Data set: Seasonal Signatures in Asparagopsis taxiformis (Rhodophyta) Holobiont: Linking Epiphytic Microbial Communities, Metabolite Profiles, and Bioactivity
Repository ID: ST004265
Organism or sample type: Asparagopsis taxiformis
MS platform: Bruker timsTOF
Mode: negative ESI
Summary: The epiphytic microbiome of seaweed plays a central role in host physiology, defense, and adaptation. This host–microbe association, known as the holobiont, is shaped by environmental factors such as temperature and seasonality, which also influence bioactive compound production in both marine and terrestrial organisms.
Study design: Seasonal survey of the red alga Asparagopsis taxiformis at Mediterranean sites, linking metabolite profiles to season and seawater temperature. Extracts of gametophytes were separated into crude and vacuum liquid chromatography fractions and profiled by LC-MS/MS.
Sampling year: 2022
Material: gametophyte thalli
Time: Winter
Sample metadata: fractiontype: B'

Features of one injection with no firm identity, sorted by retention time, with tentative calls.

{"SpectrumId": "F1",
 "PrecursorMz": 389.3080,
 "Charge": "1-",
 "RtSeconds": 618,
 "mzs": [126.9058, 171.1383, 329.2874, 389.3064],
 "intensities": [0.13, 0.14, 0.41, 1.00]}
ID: Composition C25H41O3-; not identified further. This scan alone may not settle the call.

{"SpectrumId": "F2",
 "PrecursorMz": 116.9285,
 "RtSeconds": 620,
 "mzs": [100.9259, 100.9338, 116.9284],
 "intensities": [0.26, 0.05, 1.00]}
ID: Reads as inorganic or metal-containing ion. This scan alone may not settle the call. Estimated probability 0.78.

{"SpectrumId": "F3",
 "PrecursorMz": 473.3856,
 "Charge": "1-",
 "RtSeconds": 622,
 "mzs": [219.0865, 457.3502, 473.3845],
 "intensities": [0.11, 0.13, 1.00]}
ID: Best ion formula, uncertain: C27H53O6-. This scan alone may not settle the call.

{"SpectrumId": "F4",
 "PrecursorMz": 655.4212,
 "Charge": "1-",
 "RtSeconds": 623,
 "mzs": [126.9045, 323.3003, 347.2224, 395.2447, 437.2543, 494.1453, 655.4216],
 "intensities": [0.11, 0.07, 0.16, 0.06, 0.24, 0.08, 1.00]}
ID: Likely formula C39H60O8 ([M-H]-, ion C39H59O8-). Estimated probability 0.73.
Chance of each structure for C39H60O8 [M-H]-: CC(C)(C)c1cc(CCC(=O)OCC(CO)(CO)COC(=O)CCc2cc(C(C)(C)C)c(O)c(C(C)(C)C)c2)cc(C(C)(C)C)c1O, p=48%; CC(C)(C)c1cc(CCC(=O)OCOCCCOCOC(=O)CCc2cc(C(C)(C)C)c(O)c(C(C)(C)C)c2)cc(C(C)(C)C)c1O, p=6%; CC(COCOC(=O)CCc1cc(C(C)(C)C)c(O)c(C(C)(C)C)c1)OCOC(=O)CCc1cc(C(C)(C)C)c(O)c(C(C)(C)C)c1, p=3%; other, p=43%
Fragment ions: m/z 347.2224 C21H31O4-; m/z 395.2447 C22H35O6-; m/z 437.2543 C24H37O7-; m/z 655.4216 precursor

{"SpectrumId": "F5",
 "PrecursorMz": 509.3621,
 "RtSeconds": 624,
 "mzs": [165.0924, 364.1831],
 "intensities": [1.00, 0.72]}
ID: Best ion formula, uncertain: C27H54ClO6-. This ion alone may not settle the call. Estimated probability 0.75.
Fragment ions: m/z 165.0924 C10H13O2-

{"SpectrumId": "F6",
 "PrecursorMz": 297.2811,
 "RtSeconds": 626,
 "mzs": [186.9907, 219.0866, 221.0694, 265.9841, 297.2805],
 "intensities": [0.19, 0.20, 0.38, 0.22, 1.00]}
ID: Composition C19H37O2-; not identified further. This scan alone may not settle the call.

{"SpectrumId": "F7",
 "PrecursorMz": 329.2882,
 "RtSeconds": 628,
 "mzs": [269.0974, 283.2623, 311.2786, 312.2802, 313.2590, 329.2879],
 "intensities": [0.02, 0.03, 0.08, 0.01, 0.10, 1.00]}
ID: Best ion formula, uncertain: C20H41OS-. This scan alone may not settle the call.

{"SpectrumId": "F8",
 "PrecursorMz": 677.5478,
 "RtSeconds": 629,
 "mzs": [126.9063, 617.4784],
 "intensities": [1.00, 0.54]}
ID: Reads as inorganic or metal-containing ion. This scan alone may not settle the call. Estimated probability 0.78.

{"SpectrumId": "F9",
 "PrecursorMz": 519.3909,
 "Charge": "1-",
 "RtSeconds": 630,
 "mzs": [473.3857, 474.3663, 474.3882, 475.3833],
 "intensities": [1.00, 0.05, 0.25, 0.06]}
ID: Best ion formula, uncertain: C28H55O8-. Estimated probability 0.72.
Fragment ions: m/z 473.3857 C27H53O6-

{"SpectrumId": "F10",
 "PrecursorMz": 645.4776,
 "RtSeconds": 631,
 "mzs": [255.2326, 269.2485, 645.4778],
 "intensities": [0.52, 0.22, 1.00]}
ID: Best ion formula, uncertain: C36H69O7S-. This scan alone may not settle the call. Estimated probability 0.70.
Fragment ions: m/z 255.2326 C16H31O2-; m/z 269.2485 C17H33O2-; m/z 645.4778 precursor

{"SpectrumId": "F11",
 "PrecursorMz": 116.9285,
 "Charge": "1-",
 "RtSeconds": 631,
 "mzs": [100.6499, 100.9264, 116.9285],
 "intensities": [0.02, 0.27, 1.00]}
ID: Reads as inorganic or metal-containing ion. This scan alone may not settle the call. Estimated probability 0.76.

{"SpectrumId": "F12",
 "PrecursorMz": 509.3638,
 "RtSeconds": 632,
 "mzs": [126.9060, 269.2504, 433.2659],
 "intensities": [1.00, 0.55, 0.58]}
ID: Best ion formula, uncertain: C33H49O4-. This scan alone may not settle the call. Some main peaks are unassigned, so the spectrum may be mixed.

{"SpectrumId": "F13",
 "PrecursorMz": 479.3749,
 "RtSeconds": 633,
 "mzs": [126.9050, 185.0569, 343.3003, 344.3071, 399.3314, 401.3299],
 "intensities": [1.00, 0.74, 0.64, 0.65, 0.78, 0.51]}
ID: Best ion formula, uncertain: C29H51O5-. This scan alone may not settle the call. Some main peaks are unassigned, so the spectrum may be mixed.

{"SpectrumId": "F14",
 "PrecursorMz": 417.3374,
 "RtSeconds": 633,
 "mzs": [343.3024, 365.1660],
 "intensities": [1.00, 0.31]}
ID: Best ion formula, uncertain: C27H45O3-. This scan alone may not settle the call.

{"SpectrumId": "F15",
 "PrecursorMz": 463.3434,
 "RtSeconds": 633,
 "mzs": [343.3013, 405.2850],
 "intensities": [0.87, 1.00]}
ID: Best ion formula, uncertain: C28H47O5-. This ion alone may not settle the call. Some main peaks are unassigned, so the spectrum may be mixed.

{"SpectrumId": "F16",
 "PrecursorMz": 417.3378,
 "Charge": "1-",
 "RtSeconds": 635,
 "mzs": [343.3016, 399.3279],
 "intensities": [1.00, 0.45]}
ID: Best ion formula, uncertain: C27H45O3-. This scan alone may not settle the call. Estimated probability 0.87.
Fragment ions: m/z 343.3016 C24H39O-; m/z 399.3279 C27H43O2-

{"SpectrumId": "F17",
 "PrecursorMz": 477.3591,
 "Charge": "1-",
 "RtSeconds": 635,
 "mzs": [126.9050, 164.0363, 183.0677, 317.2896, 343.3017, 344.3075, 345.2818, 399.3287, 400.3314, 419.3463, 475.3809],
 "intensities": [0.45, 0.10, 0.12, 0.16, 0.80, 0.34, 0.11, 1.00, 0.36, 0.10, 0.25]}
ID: Best ion formula, uncertain: C29H49O5-. This ion alone may not settle the call. Estimated probability 0.79.
Fragment ions: m/z 343.3017 C24H39O-; m/z 399.3287 C27H43O2-

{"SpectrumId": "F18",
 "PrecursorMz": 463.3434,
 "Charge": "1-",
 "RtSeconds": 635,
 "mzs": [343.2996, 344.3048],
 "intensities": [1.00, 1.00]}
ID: Best ion formula, uncertain: C28H47O5-. This ion alone may not settle the call. Estimated probability 0.87.
Fragment ions: m/z 343.2996 C24H39O-

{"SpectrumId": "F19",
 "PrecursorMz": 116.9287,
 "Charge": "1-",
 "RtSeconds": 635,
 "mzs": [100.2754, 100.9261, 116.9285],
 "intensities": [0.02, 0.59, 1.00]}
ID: Reads as inorganic or metal-containing ion. This scan alone may not settle the call. Estimated probability 0.78.

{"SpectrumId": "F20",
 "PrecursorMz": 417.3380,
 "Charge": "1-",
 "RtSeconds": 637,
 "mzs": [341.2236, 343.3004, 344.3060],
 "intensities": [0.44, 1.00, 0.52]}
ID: Best ion formula, uncertain: C27H45O3-. This scan alone may not settle the call. Estimated probability 0.87.
Fragment ions: m/z 343.3004 C24H39O-

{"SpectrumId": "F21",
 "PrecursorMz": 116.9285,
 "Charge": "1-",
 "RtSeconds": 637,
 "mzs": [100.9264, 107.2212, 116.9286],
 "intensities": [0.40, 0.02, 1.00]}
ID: Reads as inorganic or metal-containing ion. This scan alone may not settle the call. Estimated probability 0.77.

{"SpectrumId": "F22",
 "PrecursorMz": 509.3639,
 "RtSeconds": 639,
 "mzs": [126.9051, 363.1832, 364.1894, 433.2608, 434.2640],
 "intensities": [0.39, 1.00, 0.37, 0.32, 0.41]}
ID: Best ion formula, uncertain: C33H49O4-. This scan alone may not settle the call. Some main peaks are unassigned, so the spectrum may be mixed.

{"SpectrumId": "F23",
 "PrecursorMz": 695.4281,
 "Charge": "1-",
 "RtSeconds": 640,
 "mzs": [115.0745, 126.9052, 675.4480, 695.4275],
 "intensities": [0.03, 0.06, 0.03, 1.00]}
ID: Best ion formula, uncertain: C40H59N2O8-. This scan alone may not settle the call.

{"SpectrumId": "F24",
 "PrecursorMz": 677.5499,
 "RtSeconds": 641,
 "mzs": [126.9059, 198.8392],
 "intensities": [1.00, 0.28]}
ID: Best ion formula, uncertain: C39H78ClO6-. This ion alone may not settle the call. Some main peaks are unassigned, so the spectrum may be mixed.

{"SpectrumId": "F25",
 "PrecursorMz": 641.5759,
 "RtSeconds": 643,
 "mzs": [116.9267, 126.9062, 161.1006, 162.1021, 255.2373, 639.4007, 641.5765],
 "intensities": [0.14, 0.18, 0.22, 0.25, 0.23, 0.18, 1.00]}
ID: Best ion formula, uncertain: C39H77O6-. This scan alone may not settle the call. Some main peaks are unassigned, so the spectrum may be mixed.
